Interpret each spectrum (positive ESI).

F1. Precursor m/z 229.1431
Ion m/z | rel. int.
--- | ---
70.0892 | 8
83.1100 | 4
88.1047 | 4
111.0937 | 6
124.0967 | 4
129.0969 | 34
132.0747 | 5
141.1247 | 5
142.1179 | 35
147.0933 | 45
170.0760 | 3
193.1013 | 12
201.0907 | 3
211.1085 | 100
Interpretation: Tentative composition C12H21O4+. This scan alone may not settle the call. Some main peaks are unassigned, so the spectrum may be mixed. Retention time: 236 s.

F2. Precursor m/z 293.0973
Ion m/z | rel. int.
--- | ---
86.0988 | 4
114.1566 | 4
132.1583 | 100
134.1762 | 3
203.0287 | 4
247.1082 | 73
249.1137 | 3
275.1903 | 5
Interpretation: Likely metal adduct ion. This scan alone may not settle the call. Confidence 0.80. Retention time: 236 s.

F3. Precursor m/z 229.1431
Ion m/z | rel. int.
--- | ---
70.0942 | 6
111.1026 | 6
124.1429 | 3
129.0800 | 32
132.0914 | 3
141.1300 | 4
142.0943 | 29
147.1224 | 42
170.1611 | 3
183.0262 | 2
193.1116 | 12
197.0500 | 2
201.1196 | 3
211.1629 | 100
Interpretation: Ion formula C12H21O4+; adduct and structure open. This scan alone may not settle the call. Some main peaks are unassigned, so the spectrum may be mixed. Retention time: 237 s.

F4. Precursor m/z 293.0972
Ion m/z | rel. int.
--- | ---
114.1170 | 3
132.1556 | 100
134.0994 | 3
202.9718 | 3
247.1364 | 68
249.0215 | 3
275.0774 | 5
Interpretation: Tentative composition C10H17N2O8+. Another ion of the same compound would help confirm this. Some main peaks are unassigned, so the spectrum may be mixed. Retention time: 237 s.

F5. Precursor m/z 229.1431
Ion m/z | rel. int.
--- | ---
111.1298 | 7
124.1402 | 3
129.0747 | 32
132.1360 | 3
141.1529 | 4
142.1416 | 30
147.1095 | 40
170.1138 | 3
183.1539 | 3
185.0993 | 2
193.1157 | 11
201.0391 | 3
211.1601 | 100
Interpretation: Tentative composition C12H21O4+. This scan alone may not settle the call. Some main peaks are unassigned, so the spectrum may be mixed. Retention time: 238 s.

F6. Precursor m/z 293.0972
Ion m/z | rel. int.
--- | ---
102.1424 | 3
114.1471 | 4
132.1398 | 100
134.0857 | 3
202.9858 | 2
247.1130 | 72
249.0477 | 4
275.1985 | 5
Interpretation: Likely metal adduct ion. This scan alone may not settle the call. Confidence 0.80. Retention time: 238 s.

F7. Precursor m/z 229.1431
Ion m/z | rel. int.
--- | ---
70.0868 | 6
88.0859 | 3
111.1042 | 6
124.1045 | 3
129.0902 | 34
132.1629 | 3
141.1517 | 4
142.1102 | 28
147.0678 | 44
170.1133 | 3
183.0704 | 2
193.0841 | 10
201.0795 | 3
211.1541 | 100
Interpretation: Ion formula C12H21O4+; adduct and structure open. This scan alone may not settle the call. Some main peaks are unassigned, so the spectrum may be mixed. Retention time: 239 s.

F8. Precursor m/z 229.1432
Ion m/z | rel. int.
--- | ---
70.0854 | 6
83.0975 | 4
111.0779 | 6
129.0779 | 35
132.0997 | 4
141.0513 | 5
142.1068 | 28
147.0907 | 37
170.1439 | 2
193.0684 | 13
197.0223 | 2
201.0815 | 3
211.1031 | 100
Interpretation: Ion formula C12H21O4+; adduct and structure open. This scan alone may not settle the call. Some main peaks are unassigned, so the spectrum may be mixed. Retention time: 240 s.

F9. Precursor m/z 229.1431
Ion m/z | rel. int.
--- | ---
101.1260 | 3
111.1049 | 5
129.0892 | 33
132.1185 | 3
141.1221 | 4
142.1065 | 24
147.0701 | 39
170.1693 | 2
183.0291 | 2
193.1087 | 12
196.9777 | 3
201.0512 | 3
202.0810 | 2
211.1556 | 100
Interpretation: Ion formula C12H21O4+; adduct and structure open. This scan alone may not settle the call. Some main peaks are unassigned, so the spectrum may be mixed. Retention time: 241 s.

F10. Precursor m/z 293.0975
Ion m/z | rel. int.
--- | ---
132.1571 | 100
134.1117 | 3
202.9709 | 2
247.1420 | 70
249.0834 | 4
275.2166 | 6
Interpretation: Tentative composition C10H17N2O8+. Another ion of the same compound would help confirm this. Some main peaks are unassigned, so the spectrum may be mixed. Retention time: 242 s.

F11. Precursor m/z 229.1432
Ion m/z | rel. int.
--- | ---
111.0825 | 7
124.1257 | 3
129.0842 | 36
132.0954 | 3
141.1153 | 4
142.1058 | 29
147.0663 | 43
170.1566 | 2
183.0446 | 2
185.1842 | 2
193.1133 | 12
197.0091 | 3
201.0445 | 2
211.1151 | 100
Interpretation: Ion formula C12H21O4+; adduct and structure open. This scan alone may not settle the call. Some main peaks are unassigned, so the spectrum may be mixed. Retention time: 242 s.

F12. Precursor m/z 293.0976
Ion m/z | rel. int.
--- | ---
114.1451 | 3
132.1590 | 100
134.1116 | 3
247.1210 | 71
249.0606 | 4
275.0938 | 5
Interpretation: Tentative composition C10H17N2O8+. Another ion of the same compound would help confirm this. Some main peaks are unassigned, so the spectrum may be mixed. Retention time: 243 s.

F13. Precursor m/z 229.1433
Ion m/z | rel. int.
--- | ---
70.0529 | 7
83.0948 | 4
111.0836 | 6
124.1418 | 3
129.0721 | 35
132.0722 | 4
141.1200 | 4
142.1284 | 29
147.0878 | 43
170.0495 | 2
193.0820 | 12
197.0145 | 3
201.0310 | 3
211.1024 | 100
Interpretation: Ion formula C12H21O4+; adduct and structure open. This scan alone may not settle the call. Some main peaks are unassigned, so the spectrum may be mixed. Retention time: 243 s.

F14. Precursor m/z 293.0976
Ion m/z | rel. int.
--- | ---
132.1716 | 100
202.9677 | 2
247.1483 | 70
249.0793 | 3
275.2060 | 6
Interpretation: Tentative composition C10H17N2O8+. Another ion of the same compound would help confirm this. Some main peaks are unassigned, so the spectrum may be mixed. Retention time: 244 s.

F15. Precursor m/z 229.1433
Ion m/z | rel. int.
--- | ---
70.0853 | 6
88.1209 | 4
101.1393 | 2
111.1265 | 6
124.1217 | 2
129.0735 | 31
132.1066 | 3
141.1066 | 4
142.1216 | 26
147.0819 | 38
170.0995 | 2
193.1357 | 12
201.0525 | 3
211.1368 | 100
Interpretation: Tentative composition C12H21O4+. This scan alone may not settle the call. Some main peaks are unassigned, so the spectrum may be mixed. Retention time: 244 s.

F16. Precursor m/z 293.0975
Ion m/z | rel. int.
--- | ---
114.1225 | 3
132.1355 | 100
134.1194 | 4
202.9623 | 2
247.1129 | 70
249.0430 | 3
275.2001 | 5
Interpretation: Tentative composition C10H17N2O8+. Another ion of the same compound would help confirm this. Some main peaks are unassigned, so the spectrum may be mixed. Retention time: 245 s.

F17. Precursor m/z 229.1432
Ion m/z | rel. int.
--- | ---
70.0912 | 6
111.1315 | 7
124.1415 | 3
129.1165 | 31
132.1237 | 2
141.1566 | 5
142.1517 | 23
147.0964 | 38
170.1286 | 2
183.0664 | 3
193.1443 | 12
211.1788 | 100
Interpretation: Tentative composition C12H21O4+. This scan alone may not settle the call. Some main peaks are unassigned, so the spectrum may be mixed. Retention time: 245 s.

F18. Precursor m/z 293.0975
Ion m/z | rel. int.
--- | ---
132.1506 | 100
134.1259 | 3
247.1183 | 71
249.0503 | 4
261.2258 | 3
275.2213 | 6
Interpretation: Tentative composition C10H17N2O8+. Another ion of the same compound would help confirm this. Some main peaks are unassigned, so the spectrum may be mixed. Retention time: 246 s.

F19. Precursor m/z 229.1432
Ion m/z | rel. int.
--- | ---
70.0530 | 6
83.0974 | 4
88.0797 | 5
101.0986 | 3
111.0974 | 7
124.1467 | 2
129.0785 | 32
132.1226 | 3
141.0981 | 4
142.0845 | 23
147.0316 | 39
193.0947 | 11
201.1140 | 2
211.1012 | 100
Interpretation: Ion formula C12H21O4+; adduct and structure open. This scan alone may not settle the call. Some main peaks are unassigned, so the spectrum may be mixed. Retention time: 246 s.

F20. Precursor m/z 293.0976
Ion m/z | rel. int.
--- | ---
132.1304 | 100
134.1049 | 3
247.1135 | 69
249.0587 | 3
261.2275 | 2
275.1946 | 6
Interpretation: Tentative composition C10H17N2O8+. Another ion of the same compound would help confirm this. Some main peaks are unassigned, so the spectrum may be mixed. Retention time: 247 s.

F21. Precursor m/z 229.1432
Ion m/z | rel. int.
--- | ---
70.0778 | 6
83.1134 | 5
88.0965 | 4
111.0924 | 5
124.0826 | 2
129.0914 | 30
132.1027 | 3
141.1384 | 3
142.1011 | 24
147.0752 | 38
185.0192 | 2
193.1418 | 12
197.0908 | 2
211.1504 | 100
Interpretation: Tentative composition C12H21O4+. This scan alone may not settle the call. Some main peaks are unassigned, so the spectrum may be mixed. Retention time: 247 s.

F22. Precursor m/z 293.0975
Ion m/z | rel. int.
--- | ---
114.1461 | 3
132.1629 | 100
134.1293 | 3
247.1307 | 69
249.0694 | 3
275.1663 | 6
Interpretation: Tentative composition C10H17N2O8+. Another ion of the same compound would help confirm this. Some main peaks are unassigned, so the spectrum may be mixed. Retention time: 248 s.

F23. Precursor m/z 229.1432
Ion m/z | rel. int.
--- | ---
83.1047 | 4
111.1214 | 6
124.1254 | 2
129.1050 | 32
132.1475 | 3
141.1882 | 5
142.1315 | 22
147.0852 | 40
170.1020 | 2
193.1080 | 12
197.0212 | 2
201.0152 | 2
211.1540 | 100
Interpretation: Tentative composition C12H21O4+. This scan alone may not settle the call. Some main peaks are unassigned, so the spectrum may be mixed. Retention time: 248 s.

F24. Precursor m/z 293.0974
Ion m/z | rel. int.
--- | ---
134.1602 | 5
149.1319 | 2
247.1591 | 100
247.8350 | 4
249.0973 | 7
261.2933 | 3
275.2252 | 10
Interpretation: Tentative composition C10H17N2O8+. Another ion of the same compound would help confirm this. Some main peaks are unassigned, so the spectrum may be mixed. Retention time: 249 s.

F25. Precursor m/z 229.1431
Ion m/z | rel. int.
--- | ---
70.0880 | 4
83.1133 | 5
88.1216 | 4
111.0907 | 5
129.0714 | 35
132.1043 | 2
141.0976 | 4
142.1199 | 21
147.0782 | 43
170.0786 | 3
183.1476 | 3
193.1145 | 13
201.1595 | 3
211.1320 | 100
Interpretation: C12H21O4+; most likely C12H20O4 as [M+H]+. No structure assigned. This scan alone may not settle the call. Confidence 0.72. Retention time: 249 s.
Peaks: 129.0714 C10H9+; 211.1320 C12H19O3+

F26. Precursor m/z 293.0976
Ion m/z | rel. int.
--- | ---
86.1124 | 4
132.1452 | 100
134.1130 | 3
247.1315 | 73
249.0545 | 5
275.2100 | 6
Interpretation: Tentative composition C10H17N2O8+. Another ion of the same compound would help confirm this. Some main peaks are unassigned, so the spectrum may be mixed. Retention time: 250 s.

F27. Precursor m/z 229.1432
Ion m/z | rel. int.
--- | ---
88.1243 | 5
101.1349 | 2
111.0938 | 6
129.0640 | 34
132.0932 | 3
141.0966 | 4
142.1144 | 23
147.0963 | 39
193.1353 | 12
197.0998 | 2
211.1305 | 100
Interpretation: Tentative composition C12H21O4+. This scan alone may not settle the call. Some main peaks are unassigned, so the spectrum may be mixed. Retention time: 250 s.

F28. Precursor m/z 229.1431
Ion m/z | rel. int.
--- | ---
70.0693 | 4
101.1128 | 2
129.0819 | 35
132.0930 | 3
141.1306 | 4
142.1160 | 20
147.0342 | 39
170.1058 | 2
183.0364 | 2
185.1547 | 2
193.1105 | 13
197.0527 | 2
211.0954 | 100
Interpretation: Tentative composition C12H21O4+. This scan alone may not settle the call. Some main peaks are unassigned, so the spectrum may be mixed. Retention time: 251 s.

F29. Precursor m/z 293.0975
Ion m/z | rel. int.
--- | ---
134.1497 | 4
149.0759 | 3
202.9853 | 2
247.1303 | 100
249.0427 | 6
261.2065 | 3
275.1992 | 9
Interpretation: Tentative composition C10H17N2O8+. Another ion of the same compound would help confirm this. Some main peaks are unassigned, so the spectrum may be mixed. Retention time: 251 s.

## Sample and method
Source: Homo sapiens
Instrument: LTQ Orbitrap Velos (Thermo Scientific)
Preparation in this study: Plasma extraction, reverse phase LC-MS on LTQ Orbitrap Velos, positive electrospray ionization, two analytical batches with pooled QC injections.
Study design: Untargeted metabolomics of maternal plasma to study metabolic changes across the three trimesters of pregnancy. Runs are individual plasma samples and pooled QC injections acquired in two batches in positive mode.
Material: maternal plasma
Project: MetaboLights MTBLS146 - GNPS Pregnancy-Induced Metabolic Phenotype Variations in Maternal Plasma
Tags: Homo sapiens
